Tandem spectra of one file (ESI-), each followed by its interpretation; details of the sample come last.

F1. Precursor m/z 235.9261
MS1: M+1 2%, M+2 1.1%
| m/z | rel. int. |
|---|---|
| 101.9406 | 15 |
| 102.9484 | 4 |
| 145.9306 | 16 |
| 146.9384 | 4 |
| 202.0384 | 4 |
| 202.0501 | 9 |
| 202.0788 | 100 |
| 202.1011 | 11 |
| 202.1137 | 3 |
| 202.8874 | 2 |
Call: Reads as inorganic or metal-containing ion. Elutes at 195 s. Collision energy 25.

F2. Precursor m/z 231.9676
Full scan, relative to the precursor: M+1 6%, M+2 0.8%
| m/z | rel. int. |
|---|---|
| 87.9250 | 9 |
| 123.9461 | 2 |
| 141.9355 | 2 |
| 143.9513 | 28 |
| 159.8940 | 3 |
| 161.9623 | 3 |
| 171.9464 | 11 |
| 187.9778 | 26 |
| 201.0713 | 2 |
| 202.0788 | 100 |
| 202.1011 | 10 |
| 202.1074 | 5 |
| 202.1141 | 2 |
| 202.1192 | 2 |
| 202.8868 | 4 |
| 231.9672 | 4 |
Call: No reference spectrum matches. Formula: undetermined. Neutral losses: CO2 to 187.9778, C2H4O2 to 171.9464. Elutes at 214 s. Collision energy 25.

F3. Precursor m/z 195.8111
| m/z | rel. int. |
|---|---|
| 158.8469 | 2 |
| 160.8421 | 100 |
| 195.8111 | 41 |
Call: Reads as inorganic or metal-containing ion. Elutes at 188 s. Collision energy 25.

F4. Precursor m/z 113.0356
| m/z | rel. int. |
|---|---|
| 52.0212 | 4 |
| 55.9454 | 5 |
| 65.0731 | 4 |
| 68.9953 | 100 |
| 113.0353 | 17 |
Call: Tentative composition C4H5N2O2-. Much of the strong signal is not assigned to this ion. Elutes at 205 s. Collision energy 25.

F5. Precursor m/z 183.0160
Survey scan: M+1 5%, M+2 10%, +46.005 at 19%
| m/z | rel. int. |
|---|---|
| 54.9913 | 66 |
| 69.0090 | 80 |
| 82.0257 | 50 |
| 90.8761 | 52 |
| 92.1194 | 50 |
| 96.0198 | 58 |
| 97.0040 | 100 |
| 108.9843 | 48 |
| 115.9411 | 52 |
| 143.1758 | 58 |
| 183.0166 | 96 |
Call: C5H3N4O4-; most likely C5H4N4O4 as [M-H]-. No structure assigned. Much of the strong signal is not assigned to this ion. Elutes at 218 s. Collision energy 25.

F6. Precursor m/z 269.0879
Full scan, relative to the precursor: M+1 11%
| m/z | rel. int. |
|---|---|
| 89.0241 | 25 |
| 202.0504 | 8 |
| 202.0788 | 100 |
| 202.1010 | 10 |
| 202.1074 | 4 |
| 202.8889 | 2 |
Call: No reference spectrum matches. Formula: undetermined. Neutral losses: C6H12O6 to 89.0241. Elutes at 210 s. Collision energy 25.

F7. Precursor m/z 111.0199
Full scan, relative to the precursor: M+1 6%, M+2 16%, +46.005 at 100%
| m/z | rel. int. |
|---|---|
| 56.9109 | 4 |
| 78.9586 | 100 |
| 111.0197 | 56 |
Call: Tentative composition C4H3N2O2-. This ion alone may not settle the call. Much of the strong signal is not assigned to this ion. Elutes at 210 s. Collision energy 25.

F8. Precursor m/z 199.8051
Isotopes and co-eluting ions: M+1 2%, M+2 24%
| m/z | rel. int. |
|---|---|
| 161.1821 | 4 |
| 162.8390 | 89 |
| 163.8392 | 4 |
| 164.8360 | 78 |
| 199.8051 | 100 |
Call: Reads as inorganic or metal-containing ion. A better scan would help confirm this. Elutes at 187 s. Collision energy 25.

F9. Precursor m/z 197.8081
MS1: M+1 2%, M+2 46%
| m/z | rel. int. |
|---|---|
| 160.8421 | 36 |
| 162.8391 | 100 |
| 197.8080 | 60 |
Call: Reads as inorganic or metal-containing ion. Elutes at 187 s. Collision energy 25.

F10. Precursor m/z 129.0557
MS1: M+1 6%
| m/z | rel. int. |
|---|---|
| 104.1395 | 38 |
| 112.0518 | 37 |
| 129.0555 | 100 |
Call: The ion is C6H9O3-. A better scan would help confirm this. Elutes at 250 s. Collision energy 25.

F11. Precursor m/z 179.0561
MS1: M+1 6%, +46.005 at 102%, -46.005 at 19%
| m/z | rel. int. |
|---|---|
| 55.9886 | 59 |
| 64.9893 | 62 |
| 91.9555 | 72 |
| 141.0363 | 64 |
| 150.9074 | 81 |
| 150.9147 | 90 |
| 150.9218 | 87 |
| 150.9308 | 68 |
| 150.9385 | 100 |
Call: Tentative composition C6H11O6-. Much of the strong signal is not assigned to this ion. Elutes at 225 s. Collision energy 25.

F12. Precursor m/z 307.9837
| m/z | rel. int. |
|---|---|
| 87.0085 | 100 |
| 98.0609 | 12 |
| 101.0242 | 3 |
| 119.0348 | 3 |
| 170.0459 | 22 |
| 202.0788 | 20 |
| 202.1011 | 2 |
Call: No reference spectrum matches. Candidate ion formulas, none certain: C7H8N3O7P2- (score 0.43, explains 64%). The spectrum may be mixed. Elutes at 174 s. Collision energy 25.

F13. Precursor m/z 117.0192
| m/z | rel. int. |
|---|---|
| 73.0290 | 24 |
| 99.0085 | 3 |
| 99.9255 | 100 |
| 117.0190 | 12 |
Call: C4H5O4-; most likely C4H6O4 as [M-H]-. No structure assigned. The spectrum may be mixed. Elutes at 208 s. Collision energy 25.

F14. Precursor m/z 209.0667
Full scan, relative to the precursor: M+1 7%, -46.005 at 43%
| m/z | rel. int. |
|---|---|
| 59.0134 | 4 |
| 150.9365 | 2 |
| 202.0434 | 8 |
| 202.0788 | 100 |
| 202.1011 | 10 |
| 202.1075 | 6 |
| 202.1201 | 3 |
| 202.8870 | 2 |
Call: The ion is C7H13O7-. Much of the strong signal is not assigned to this ion. Elutes at 234 s. Collision energy 25.

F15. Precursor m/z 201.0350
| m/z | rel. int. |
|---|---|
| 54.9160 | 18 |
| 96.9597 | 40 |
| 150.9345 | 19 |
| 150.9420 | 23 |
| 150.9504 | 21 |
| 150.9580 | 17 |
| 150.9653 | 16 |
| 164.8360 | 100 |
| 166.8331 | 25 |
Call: Reads as inorganic or metal-containing ion. The spectrum may be mixed. Elutes at 186 s. Collision energy 25.

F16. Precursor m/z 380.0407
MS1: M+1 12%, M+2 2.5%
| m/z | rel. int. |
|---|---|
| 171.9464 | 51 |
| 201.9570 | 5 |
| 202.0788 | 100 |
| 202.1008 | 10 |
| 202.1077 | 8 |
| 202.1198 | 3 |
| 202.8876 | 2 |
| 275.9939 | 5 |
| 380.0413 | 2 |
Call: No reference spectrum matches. Candidate ion formulas, none certain: C11H16N3O8P2- (score 0.15, explains 75%). Elutes at 166 s. Collision energy 25.

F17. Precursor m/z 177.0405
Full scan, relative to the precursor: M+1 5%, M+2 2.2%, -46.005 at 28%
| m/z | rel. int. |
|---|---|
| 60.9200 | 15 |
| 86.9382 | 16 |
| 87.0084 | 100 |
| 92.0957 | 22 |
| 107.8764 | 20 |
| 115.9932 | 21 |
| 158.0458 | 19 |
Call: The ion is C6H9O6-. Much of the strong signal is not assigned to this ion. Elutes at 168 s. Collision energy 25.

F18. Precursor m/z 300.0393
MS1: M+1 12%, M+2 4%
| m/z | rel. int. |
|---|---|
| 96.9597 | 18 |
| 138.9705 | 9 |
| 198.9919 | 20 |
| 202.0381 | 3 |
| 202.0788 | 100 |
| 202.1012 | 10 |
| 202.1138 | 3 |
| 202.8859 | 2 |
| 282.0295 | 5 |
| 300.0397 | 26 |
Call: C8H14NO9S-; most likely C8H15NO9S as [M-H]-. No structure assigned. Much of the strong signal is not assigned to this ion. Elutes at 214 s. Collision energy 25.

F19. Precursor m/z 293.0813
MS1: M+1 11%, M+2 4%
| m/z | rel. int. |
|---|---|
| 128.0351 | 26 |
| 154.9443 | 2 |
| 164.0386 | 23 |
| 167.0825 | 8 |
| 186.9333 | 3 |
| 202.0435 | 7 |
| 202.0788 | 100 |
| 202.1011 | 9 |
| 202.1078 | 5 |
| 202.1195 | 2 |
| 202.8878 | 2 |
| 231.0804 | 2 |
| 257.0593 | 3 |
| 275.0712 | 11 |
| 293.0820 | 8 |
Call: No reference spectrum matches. Candidate ion formulas, none certain: C18H13O4- (score 0.54, explains 31%). Top candidate: [M-H]- of C18H14O4. Elutes at 157 s. Collision energy 25.

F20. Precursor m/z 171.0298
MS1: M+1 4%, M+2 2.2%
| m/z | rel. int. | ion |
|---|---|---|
| 69.0342 | 11 | C4H5O- |
| 69.9838 | 6 |  |
| 71.0135 | 9 | C3H3O2- |
| 78.0527 | 6 |  |
| 81.0344 | 11 | C5H5O- (C2H2O4 lost) |
| 96.9596 | 8 |  |
| 108.0215 | 9 |  |
| 109.0292 | 100 | C6H5O2- (CH2O3 lost) |
| 127.0398 | 88 | C6H7O3- (CO2 lost) |
| 149.9031 | 7 |  |
| 171.0296 | 23 | C7H7O5- precursor |
Call: C7H7O5-; most likely C7H8O5 as [M-H]-. No structure assigned. A better scan would help confirm this. Elutes at 217 s. Collision energy 25.
Ranked candidates for C7H8O5 [M-H]-: 3-dehydroshikimate, O=C(O)C1=CC(=O)C(O)C(O)C1 (33%); Dehydroshikimic acid, O=C(O)C1=CC(O)C(O)C(=O)C1 (9%); 3,4,5-trihydroxycyclohexa-1,5-diene-1-carboxylic acid, O=C(O)C1=CC(O)C(O)C(O)=C1 (8%); 3,4,5-trihydroxycyclohexa-1,3-diene-1-carboxylic acid, O=C(O)C1=CC(O)=C(O)C(O)C1 (8%); not listed (42%)

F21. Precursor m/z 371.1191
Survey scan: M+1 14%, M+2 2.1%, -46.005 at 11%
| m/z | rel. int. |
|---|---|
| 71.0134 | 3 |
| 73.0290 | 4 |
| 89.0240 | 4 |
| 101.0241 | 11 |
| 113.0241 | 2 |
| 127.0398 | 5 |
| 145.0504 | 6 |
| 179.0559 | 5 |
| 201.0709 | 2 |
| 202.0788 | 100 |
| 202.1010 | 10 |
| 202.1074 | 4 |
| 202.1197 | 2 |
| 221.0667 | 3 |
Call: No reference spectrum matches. Formula: undetermined. Elutes at 208 s. Collision energy 25.

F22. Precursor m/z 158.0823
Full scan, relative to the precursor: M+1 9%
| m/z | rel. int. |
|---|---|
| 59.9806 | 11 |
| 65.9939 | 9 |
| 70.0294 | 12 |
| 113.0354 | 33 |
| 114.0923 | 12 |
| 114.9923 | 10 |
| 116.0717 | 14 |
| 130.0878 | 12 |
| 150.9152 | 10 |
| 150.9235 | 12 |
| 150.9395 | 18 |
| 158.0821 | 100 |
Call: Tentative composition C7H12NO3-. Elutes at 198 s. Collision energy 25.

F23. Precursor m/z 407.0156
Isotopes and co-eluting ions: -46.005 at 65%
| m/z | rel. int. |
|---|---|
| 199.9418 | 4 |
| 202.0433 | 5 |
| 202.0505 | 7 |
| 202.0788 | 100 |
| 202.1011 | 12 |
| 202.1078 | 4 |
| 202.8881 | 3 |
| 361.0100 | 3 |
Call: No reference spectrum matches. Candidate ion formulas, none certain: C20H11N2O4S2- (score 0.13, explains 52%). Elutes at 175 s. Collision energy 25.

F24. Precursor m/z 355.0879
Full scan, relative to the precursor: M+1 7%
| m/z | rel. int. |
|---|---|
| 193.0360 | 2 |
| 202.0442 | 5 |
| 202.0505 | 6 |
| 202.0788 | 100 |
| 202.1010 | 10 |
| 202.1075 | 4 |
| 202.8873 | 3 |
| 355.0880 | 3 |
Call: Tentative composition C12H19O12-. This ion alone may not settle the call. Much of the strong signal is not assigned to this ion. Elutes at 159 s. Collision energy 25.

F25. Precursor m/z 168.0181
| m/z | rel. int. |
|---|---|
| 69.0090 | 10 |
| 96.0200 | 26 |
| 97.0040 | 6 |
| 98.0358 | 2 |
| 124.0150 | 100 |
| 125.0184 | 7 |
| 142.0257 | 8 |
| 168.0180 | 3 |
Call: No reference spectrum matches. Formula: undetermined. The spectrum may be mixed. Elutes at 219 s. Collision energy 25.

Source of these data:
Species: Homo sapiens
MS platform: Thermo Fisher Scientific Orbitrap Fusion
Preparation in this study: Milk and stool extracted with ice-cold methanol (stool in methanol:water 1:1, bead-beaten), diluted 1:10; reversed-phase Luna C18 LC, Orbitrap Fusion, positive and negative mode, 120,000 resolution.
Study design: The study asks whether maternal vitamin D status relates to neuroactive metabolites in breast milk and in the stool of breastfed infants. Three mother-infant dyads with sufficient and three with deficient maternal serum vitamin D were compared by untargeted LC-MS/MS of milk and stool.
Extract: methanol
Material: infant stool
Clinical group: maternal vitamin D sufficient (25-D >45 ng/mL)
Run details: sample source: Infant Stool MS Ionization
Data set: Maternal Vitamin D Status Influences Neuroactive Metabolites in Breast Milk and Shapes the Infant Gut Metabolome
